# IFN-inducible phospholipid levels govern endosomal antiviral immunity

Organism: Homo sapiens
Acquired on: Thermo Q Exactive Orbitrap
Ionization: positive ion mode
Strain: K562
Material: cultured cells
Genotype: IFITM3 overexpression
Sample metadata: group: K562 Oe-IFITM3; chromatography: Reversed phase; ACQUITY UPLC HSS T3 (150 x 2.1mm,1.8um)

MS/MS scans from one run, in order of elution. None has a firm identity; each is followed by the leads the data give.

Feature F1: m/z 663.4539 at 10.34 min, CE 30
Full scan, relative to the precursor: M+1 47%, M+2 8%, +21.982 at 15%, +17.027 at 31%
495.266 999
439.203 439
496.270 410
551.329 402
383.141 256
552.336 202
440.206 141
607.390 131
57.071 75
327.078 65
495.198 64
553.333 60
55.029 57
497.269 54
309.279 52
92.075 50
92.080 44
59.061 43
[M+H]+ of C42H63O4P, probably Tris(2,4-di-tert-butylphenyl)phosphate, CC(C)(C)c1ccc(OP(=O)(Oc2ccc(C(C)(C)C)cc2C(C)(C)C)Oc2ccc(C(C)(C)C)cc2C(C)(C)C)c(C(C)(C)C)c1.

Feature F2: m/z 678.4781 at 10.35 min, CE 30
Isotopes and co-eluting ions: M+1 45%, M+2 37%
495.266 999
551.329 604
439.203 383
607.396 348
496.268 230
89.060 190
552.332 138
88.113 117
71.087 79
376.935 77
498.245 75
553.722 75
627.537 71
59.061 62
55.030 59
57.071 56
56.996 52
By mass alone: 89.060 C4H9O2+, 88.113 C5H14N+, 55.030 C2H3N2+. Possible markers: 89.060 (polyethylene glycol unit). Formula: undetermined. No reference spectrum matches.

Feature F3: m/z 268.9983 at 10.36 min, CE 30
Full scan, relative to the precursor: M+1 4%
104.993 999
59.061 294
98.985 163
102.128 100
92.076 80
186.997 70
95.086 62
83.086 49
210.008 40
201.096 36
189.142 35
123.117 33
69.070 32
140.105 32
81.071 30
Likely salt cluster ion: C6H9O6Na4+.

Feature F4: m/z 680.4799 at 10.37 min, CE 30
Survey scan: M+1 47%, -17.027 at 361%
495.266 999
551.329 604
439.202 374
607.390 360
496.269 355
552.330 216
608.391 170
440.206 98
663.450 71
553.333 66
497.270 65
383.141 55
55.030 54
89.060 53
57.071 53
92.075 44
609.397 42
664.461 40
[M+NH4]+ of C42H63O4P, probably Tris(2,4-di-tert-butylphenyl)phosphate, CC(C)(C)c1ccc(OP(=O)(Oc2ccc(C(C)(C)C)cc2C(C)(C)C)Oc2ccc(C(C)(C)C)cc2C(C)(C)C)c(C(C)(C)C)c1.
Possible structures for C42H63O4P [M+NH4]+ (probability): Tris(2,4-di-tert-butylphenyl)phosphate, CC(C)(C)c1ccc(OP(=O)(Oc2ccc(C(C)(C)C)cc2C(C)(C)C)Oc2ccc(C(C)(C)C)cc2C(C)(C)C)c(C(C)(C)C)c1, p=0.84 | other, p=0.16
Assigned peaks: m/z 551.329 C34H48O4P+ loss of C8H19N | m/z 495.266 C30H40O4P+ loss of C12H27N | m/z 383.141 C22H24O4P+ | m/z 57.071 C4H9+

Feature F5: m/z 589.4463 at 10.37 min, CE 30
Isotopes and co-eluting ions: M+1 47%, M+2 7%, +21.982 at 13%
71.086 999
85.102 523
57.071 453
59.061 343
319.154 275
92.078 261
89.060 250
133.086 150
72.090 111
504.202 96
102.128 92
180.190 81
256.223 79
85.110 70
Tentative composition C36H61O6+.
Possible structures for C36H60O6 [M+H]+ (probability): tris(7-methyloctyl) benzene-1,2,4-tricarboxylate, CC(C)CCCCCCOC(=O)c1ccc(C(=O)OCCCCCCC(C)C)c(C(=O)OCCCCCCC(C)C)c1, p=0.18 | trinonyl benzene-1,2,4-tricarboxylate, CCCCCCCCCOC(=O)c1ccc(C(=O)OCCCCCCCCC)c(C(=O)OCCCCCCCCC)c1, p=0.06 | other, p=0.76
Assigned peaks: m/z 85.102 C6H13+ | m/z 71.086 C5H11+ | m/z 57.071 C4H9+

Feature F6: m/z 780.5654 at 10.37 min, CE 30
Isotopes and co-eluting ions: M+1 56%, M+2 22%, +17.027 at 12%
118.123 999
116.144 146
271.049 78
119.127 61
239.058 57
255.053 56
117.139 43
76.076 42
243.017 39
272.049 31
Tentative composition C43H84KNO6P+. Another ion of the same compound would help confirm this.
Assigned peaks: m/z 118.123 C6H16NO+ | m/z 116.144 C7H18N+ | m/z 76.076 C3H10NO+

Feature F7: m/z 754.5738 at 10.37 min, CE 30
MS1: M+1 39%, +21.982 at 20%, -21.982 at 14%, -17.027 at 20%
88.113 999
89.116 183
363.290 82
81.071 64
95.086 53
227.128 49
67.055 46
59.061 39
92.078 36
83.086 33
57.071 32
Tentative composition C43H81NO7P+. Likely class: Glycerophospholipids.
Assigned peaks: m/z 363.290 C23H39O3+ | m/z 227.128 C12H19O4+ | m/z 95.086 C7H11+ | m/z 88.113 C5H14N+ | m/z 81.071 C6H9+ | m/z 67.055 C5H7+

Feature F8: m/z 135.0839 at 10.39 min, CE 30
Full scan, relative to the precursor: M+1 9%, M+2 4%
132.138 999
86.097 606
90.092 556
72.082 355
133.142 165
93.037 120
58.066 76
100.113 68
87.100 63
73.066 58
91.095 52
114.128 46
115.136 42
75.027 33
Mass differences fit C3H6 to 93.037. By mass alone: 73.066 C4H9O+, 72.082 C4H10N+. Formula: undetermined. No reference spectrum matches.

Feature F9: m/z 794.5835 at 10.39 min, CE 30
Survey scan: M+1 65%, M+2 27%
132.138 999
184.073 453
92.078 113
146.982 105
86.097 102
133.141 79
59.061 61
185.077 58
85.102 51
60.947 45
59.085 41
By mass alone: 132.138 C7H18NO+, 86.097 C5H12N+. Formula: undetermined. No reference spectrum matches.

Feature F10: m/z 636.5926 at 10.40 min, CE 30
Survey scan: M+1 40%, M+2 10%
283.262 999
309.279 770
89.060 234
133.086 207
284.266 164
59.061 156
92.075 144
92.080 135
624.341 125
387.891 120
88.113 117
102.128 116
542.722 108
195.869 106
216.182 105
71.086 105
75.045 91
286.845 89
Tentative composition C40H78NO4+. A better scan would help confirm this.

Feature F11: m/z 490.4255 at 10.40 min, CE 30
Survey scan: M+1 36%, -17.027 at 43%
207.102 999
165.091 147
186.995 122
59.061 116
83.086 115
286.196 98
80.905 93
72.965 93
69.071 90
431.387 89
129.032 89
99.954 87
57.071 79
[M+NH4]+ of C31H52O3; a weak lead is alpha-TOCHOPHERYL ACETATE, CC(=O)Oc1c(C)c(C)c2c(c1C)CCC(C)(CCCC(C)CCCC(C)CCCC(C)C)O2 or something close to it.
Possible structures for C31H52O3 [M+NH4]+ (probability): alpha-TOCHOPHERYL ACETATE, CC(=O)Oc1c(C)c(C)c2c(c1C)CCC(C)(CCCC(C)CCCC(C)CCCC(C)C)O2, p=0.39 | CC(=O)Oc1c(C)c(C)c2c(c1C)CCC(C)(CCCCC(C)CCCC(C)CCC(C)C)O2, p=0.06 | other, p=0.55
Assigned peaks: m/z 207.102 C12H15O3+ | m/z 165.091 C10H13O2+ | m/z 83.086 C6H11+ | m/z 69.071 C5H9+ | m/z 57.071 C4H9+

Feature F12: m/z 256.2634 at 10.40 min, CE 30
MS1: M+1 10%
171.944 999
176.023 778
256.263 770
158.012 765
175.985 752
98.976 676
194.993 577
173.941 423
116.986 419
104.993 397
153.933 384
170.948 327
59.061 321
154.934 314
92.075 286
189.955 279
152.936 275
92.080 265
Tentative composition C16H34NO+. The call may need more than this one scan. Some main peaks are unassigned, so the spectrum may be mixed.

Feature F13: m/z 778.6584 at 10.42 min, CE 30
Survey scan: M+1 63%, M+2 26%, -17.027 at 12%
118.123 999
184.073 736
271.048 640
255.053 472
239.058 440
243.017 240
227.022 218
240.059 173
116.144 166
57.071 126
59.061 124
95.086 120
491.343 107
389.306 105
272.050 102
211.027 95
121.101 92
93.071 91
By mass alone: 121.101 C9H13+, 118.123 C6H16NO+, 116.144 C7H18N+, 95.086 C7H11+. Formula: undetermined. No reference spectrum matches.

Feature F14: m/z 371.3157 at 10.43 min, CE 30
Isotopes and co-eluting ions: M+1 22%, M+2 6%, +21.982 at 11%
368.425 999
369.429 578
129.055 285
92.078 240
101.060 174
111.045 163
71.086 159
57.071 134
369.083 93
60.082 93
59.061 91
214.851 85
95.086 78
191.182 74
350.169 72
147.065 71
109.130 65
Composition C22H43O4+; not identified further. Some main peaks are unassigned, so the spectrum may be mixed.

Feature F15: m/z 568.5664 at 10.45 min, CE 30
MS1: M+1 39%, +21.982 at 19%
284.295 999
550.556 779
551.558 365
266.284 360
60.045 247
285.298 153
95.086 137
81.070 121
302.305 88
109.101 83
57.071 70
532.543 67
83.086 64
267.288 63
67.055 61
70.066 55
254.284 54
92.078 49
Probably Cer 36:0;O2, C36H73NO3, as [M+H]+.
Assigned peaks: m/z 550.556 C36H72NO2+ loss of H2O | m/z 284.295 C18H38NO+ | m/z 266.284 C18H36N+ | m/z 109.101 C8H13+ | m/z 95.086 C7H11+ | m/z 83.086 C6H11+ | m/z 81.070 C6H9+ | m/z 70.066 C4H8N+ | m/z 67.055 C5H7+ | m/z 60.045 C2H6NO+ | m/z 57.071 C4H9+

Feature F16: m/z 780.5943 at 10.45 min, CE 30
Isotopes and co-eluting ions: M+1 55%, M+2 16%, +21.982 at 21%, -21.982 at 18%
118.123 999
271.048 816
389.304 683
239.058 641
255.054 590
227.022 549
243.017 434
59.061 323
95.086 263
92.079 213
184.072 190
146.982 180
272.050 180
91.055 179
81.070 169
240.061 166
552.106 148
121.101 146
By mass alone: 121.101 C9H13+, 118.123 C6H16NO+, 95.086 C7H11+, 91.055 C7H7+, 81.070 C6H9+. Possible markers: 91.055 (benzyl or tropylium). Formula: undetermined. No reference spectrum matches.

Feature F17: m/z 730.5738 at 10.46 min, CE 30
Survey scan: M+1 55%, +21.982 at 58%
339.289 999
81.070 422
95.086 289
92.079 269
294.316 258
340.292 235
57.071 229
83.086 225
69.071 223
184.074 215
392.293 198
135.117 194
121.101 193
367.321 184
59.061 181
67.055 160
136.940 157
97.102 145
Composition C41H81NO7P+; not identified further.
Assigned peaks: m/z 392.293 C20H43NO4P+ | m/z 367.321 C23H43O3+ | m/z 294.316 C20H40N+ | m/z 184.074 C5H15NO4P+ | m/z 135.117 C10H15+ | m/z 121.101 C9H13+ | m/z 97.102 C7H13+ | m/z 95.086 C7H11+ | m/z 83.086 C6H11+ | m/z 81.070 C6H9+ | m/z 69.071 C5H9+ | m/z 67.055 C5H7+ | m/z 57.071 C4H9+

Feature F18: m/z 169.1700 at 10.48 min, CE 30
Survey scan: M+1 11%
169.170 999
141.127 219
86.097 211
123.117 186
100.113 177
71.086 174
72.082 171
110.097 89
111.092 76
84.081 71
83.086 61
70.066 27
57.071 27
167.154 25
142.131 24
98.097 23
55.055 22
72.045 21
Tentative composition C10H21N2+.
Assigned peaks: m/z 169.170 C10H21N2+ precursor | m/z 123.117 C9H15+ loss of CH6N2 | m/z 111.092 C6H11N2+ loss of C4H10 | m/z 110.097 C7H12N+ loss of C3H9N | m/z 100.113 C6H14N+ loss of C4H7N | m/z 98.097 C6H12N+ loss of C4H9N | m/z 86.097 C5H12N+ loss of C5H9N | m/z 84.081 C5H10N+ loss of C5H11N | m/z 83.086 C6H11+ loss of C4H10N2 | m/z 72.082 C4H10N+ loss of C6H11N | m/z 71.086 C5H11+ loss of C5H10N2 | m/z 70.066 C4H8N+ loss of C6H13N | m/z 57.071 C4H9+ loss of C6H12N2 | m/z 55.055 C4H7+ loss of C6H14N2

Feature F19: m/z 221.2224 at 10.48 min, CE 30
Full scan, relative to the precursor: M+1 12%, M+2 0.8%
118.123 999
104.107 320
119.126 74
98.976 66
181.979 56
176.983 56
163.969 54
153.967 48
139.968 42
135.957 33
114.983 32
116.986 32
By mass alone: 118.123 C6H16NO+, 104.107 C5H14NO+. Possible markers: 104.107 (choline). Formula: undetermined. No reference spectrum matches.

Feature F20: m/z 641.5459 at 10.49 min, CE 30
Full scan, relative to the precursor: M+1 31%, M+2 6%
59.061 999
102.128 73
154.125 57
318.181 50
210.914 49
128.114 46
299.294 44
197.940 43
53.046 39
Tentative composition C37H73N2O6+. Another ion of the same compound would help confirm this.
Assigned peaks: m/z 102.128 C6H16N+ | m/z 59.061 C2H7N2+

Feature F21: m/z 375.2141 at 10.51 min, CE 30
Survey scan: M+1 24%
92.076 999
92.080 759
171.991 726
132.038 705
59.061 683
Composition C17H36KO6+; not identified further. Another ion of the same compound would help confirm this. Some main peaks are unassigned, so the spectrum may be mixed.

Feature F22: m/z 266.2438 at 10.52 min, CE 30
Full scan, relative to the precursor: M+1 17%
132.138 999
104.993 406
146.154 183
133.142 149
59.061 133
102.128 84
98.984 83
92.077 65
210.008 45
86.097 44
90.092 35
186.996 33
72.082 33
By mass alone: 132.138 C7H18NO+, 102.128 C6H16N+. Formula: undetermined. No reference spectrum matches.

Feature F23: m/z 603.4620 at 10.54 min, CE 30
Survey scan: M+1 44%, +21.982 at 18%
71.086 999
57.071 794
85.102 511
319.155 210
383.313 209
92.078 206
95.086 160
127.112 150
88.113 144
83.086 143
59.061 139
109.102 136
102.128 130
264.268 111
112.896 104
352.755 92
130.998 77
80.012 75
Tentative composition C37H63O6+.
Assigned peaks: m/z 319.155 C18H23O5+ | m/z 130.998 C4H3O5+ | m/z 127.112 C8H15O+ | m/z 109.102 C8H13+ | m/z 95.086 C7H11+ | m/z 85.102 C6H13+ | m/z 83.086 C6H11+ | m/z 71.086 C5H11+ | m/z 57.071 C4H9+

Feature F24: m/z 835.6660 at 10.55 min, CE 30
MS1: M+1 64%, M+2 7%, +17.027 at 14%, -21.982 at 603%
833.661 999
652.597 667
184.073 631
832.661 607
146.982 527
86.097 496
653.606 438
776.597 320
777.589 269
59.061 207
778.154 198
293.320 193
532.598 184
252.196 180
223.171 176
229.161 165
Tentative composition C47H93N2NaO6P+.
Assigned peaks: m/z 777.589 C43H83N2NaO6P+ loss of C4H10 | m/z 776.597 C44H84NNaO6P+ loss of C3H9N | m/z 252.196 C15H26NO2+ | m/z 86.097 C5H12N+ | m/z 59.061 C2H7N2+

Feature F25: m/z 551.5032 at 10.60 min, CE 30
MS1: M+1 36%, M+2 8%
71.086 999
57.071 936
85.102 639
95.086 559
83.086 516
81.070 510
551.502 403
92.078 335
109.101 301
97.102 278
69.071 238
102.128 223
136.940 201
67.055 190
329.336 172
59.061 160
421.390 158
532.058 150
Tentative composition C35H67O4+.
Assigned peaks: m/z 551.502 C35H67O4+ precursor | m/z 109.101 C8H13+ | m/z 97.102 C7H13+ | m/z 95.086 C7H11+ | m/z 85.102 C6H13+ | m/z 83.086 C6H11+ | m/z 81.070 C6H9+ | m/z 71.086 C5H11+ | m/z 69.071 C5H9+ | m/z 67.055 C5H7+ | m/z 57.071 C4H9+
